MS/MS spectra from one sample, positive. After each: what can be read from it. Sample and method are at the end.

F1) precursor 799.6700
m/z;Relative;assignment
184.0627;100;C11H8N2O+•
781.7863;19;
658.6498;14;C44H84NO2+ loss of C2H8NO4P
657.6165;6;
Identity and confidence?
Tentatively the lipid SM 41:2;O2 (C46H91N2O6P, [M+H]+). This scan alone may not settle the call. Eluted at 1374 s.

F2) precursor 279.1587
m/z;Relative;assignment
149.0236;100;C8H5O3+ loss of C8H18O
279.1573;18;C16H23O4+ precursor
137.0960;5;C9H13O+ loss of C7H10O3
109.1005;5;C8H13+ loss of C8H10O4
96.8706;3;
123.0825;3;
152.9878;3;
177.1156;3;
What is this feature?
[M+H]+ of C16H22O4; a weak lead is Dibutyl phthalate, CCCCOC(=O)c1ccccc1C(=O)OCCCC or something close to it. Class: Benzene and substituted derivatives. Eluted at 1382 s.
Structure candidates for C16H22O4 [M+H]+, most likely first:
Dibutyl phthalate, CCCCOC(=O)c1ccccc1C(=O)OCCCC: 0.51
Diisobutyl phthalate, CC(C)COC(=O)c1ccccc1C(=O)OCC(C)C: 0.07
MEHP, CCCCC(CC)COC(=O)c1ccccc1C(=O)O: 0.05
something else: 0.37

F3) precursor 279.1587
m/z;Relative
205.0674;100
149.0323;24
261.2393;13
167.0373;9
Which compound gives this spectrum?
Composition C16H23O4+; not identified further. This scan alone may not settle the call. Much of the strong signal is not assigned to this ion. Eluted at 1382 s.

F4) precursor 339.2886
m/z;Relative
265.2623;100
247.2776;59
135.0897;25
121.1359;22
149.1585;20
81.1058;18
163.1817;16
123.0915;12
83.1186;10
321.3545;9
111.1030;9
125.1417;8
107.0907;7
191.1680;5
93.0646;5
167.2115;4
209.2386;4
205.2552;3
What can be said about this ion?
Best ion formula, uncertain: C21H39O3+. This scan alone may not settle the call. Much of the strong signal is not assigned to this ion. Eluted at 1410 s.

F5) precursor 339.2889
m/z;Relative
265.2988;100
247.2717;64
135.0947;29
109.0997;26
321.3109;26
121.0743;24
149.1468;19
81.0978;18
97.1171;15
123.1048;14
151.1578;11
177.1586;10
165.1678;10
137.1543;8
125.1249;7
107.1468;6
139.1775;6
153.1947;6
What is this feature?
Composition C21H39O3+; not identified further. This scan alone may not settle the call. Much of the strong signal is not assigned to this ion. Eluted at 1370 s.

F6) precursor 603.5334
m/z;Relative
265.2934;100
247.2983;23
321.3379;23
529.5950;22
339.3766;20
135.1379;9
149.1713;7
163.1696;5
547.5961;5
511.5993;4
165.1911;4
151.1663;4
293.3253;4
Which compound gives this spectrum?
Best ion formula, uncertain: C39H71O4+. This scan alone may not settle the call. Much of the strong signal is not assigned to this ion. Eluted at 1405 s.

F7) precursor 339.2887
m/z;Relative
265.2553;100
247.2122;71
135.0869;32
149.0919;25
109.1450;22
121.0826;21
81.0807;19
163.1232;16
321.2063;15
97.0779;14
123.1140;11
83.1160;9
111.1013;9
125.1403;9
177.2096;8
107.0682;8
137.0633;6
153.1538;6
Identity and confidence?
Best ion formula, uncertain: C21H39O3+. This scan alone may not settle the call. Much of the strong signal is not assigned to this ion. Eluted at 1360 s.

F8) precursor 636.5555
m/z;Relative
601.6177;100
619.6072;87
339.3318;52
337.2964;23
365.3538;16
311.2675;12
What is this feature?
Reads as inorganic or metal-containing ion. Eluted at 1367 s.

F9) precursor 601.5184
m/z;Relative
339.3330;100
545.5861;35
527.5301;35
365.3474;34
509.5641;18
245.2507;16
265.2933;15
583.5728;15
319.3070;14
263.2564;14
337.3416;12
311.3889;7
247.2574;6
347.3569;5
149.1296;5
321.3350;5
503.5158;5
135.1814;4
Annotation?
Best ion formula, uncertain: C39H69O4+. This scan alone may not settle the call. Much of the strong signal is not assigned to this ion. Eluted at 1367 s.

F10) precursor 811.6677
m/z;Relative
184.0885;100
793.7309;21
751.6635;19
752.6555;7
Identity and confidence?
C47H92N2O6P+; most likely C47H91N2O6P as [M+H]+. No structure assigned. Class: Sphingolipids. This scan alone may not settle the call. Eluted at 1364 s.

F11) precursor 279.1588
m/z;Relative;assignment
149.0235;100;C8H5O3+ loss of C8H18O
279.1569;22;C16H23O4+ precursor
109.1016;4;C8H13+ loss of C8H10O4
137.0969;4;
123.1172;3;
261.0532;3;
Which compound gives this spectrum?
[M+H]+ of C16H22O4; a weak lead is Dibutyl phthalate, CCCCOC(=O)c1ccccc1C(=O)OCCCC or something close to it. Class: Benzene and substituted derivatives. Eluted at 1362 s.
Structure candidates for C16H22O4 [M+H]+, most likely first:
Dibutyl phthalate, CCCCOC(=O)c1ccccc1C(=O)OCCCC: 0.51
Diisobutyl phthalate, CC(C)COC(=O)c1ccccc1C(=O)OCC(C)C: 0.07
MEHP, CCCCC(CC)COC(=O)c1ccccc1C(=O)O: 0.05
something else: 0.37

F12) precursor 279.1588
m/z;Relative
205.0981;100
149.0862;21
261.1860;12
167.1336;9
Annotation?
Composition C16H23O4+; not identified further. This scan alone may not settle the call. Much of the strong signal is not assigned to this ion. Eluted at 1372 s.

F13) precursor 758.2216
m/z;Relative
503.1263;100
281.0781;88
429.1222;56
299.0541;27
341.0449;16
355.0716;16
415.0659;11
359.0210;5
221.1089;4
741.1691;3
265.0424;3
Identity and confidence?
Reads as siloxane background ion. This scan alone may not settle the call. Eluted at 1372 s.

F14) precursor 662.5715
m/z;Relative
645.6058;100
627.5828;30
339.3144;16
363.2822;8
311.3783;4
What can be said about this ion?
Best ion formula, uncertain: C41H76NO5+. This scan alone may not settle the call. Much of the strong signal is not assigned to this ion. Eluted at 1379 s.

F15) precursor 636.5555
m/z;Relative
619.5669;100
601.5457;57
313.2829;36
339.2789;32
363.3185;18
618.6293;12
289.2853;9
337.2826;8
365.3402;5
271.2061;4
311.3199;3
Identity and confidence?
Composition C39H74NO5+; not identified further. This scan alone may not settle the call. Much of the strong signal is not assigned to this ion. Eluted at 1376 s.

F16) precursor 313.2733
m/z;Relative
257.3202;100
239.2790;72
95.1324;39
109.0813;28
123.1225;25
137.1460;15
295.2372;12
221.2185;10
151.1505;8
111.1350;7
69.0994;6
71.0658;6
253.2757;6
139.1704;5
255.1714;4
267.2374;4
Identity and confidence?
Best ion formula, uncertain: C19H37O3+. This scan alone may not settle the call. Much of the strong signal is not assigned to this ion. Eluted at 1393 s.

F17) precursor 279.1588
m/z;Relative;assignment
149.0235;100;C8H5O3+ loss of C8H18O
279.1574;16;C16H23O4+ precursor
261.1479;5;C16H21O3+ loss of H2O
163.8960;3;
163.9241;3;
259.7732;3;
Identity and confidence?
C16H23O4+; most likely C16H22O4 as [M+H]+. No structure assigned. Class: Benzene and substituted derivatives. Eluted at 1372 s.
Structure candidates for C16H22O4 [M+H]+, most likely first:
Dibutyl phthalate, CCCCOC(=O)c1ccccc1C(=O)OCCCC: 0.18
Diisobutyl phthalate, CC(C)COC(=O)c1ccccc1C(=O)OCC(C)C: 0.07
Octyl hydrogen phthalate, CCCCCCCCOC(=O)c1ccccc1C(=O)O: 0.05
something else: 0.70

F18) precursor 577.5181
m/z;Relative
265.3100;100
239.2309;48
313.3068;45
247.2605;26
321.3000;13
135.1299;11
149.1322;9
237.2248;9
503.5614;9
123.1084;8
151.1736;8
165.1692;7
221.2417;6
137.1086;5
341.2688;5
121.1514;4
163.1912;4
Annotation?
Best ion formula, uncertain: C37H69O4+. Much of the strong signal is not assigned to this ion. Eluted at 1409 s.

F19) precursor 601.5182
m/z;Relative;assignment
601.5201;100;C39H69O4+ precursor
95.0854;30;C7H11+
109.1013;19;C8H13+
135.1172;14;C10H15+
121.1014;14;C9H13+
545.4940;11;C36H65O3+ loss of C3H4O
123.1171;10;C9H15+
265.2530;10;C18H33O+
263.2376;9;C18H31O+
97.1011;9;C7H13+
149.1328;8;C11H17+
527.4838;8;C36H63O2+ loss of C3H6O2
245.2270;7;C18H29+
137.1328;6;C10H17+
107.0856;6;C8H11+
93.0698;6;C7H9+
339.2898;5;C21H39O3+
163.1484;5;C12H19+
What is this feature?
Best ion formula, uncertain: C39H69O4+. Eluted at 1358 s.

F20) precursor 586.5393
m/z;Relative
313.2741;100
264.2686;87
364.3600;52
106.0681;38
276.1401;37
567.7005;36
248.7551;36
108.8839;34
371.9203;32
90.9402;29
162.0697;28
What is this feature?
Composition C35H72NO5+; not identified further. Eluted at 1401 s.

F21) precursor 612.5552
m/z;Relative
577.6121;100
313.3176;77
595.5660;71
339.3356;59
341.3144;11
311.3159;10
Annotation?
Best ion formula, uncertain: C37H74NO5+. Much of the strong signal is not assigned to this ion. Eluted at 1410 s.

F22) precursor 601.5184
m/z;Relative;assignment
601.5195;100;C39H69O4+ precursor
95.0854;29;C7H11+
109.1012;19;C8H13+
121.1012;17;C9H13+
135.1171;16;C10H15+
97.1010;11;C7H13+
123.1170;10;C9H15+
545.4940;10;C36H65O3+ loss of C3H4O
149.1326;9;C11H17+
339.2896;9;C21H39O3+
265.2529;8;C18H33O+
527.4831;8;C36H63O2+ loss of C3H6O2
245.2266;8;C18H29+
263.2375;8;C18H31O+
107.0855;7;C8H11+
93.0697;6;C7H9+
137.1328;6;C10H17+
163.1484;6;C12H19+
Identity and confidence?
C39H69O4+; most likely C39H70O5 as [M+H-H2O]+. No structure assigned. Eluted at 1367 s.

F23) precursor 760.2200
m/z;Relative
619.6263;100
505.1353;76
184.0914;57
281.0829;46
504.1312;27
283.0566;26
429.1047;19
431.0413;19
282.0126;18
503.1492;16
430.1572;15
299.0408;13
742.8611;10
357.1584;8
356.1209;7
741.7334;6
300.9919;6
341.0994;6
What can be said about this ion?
Reads as siloxane background ion. This scan alone may not settle the call. Eluted at 1382 s.

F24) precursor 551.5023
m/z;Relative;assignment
551.5046;100;C35H67O4+ precursor
95.0854;57;C7H11+
109.1013;42;C8H13+
239.2374;31;C16H31O+
123.1170;25;C9H15+
97.1011;18;C7H13+
137.1328;13;C10H17+
111.1169;7;C8H15+
221.2268;6;C16H29+
151.1484;5;C11H19+
125.1326;4;C9H17+
240.2408;3;
165.1641;3;C12H21+
96.0887;2;
110.1045;2;
Annotation?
Composition C35H67O4+; not identified further. Class: Glycerolipids. Eluted at 1398 s.

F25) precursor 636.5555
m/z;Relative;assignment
313.2520;100;C22H33O+
619.6340;53;
341.3419;24;C22H45O2+
601.5500;22;
289.2552;17;
363.2935;12;
618.7223;8;
581.2157;4;
271.2536;4;
Annotation?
Best ion formula, uncertain: C39H74NO5+. Eluted at 1396 s.

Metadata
Sample origin: Homo sapiens
Mass spectrometer: LTQ Orbitrap Velos
Preparation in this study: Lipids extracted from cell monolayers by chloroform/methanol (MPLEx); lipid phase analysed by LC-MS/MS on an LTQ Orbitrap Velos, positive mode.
Study design: Human hepatocarcinoma cells (Huh7) were infected with Ebola virus or mock-treated and sampled over a 0-72 h time course for lipidomics. The design compares infected cells with time-matched mock controls.
Sample metadata: extract: chloroform/methanol lipid phase (MPLEx); treatment: Ebola virus infection; method: lipidomics LC-MS/MS positive mode, LTQ Orbitrap Velos; material: hepatocarcinoma cell line cells; time: 72 h
Title: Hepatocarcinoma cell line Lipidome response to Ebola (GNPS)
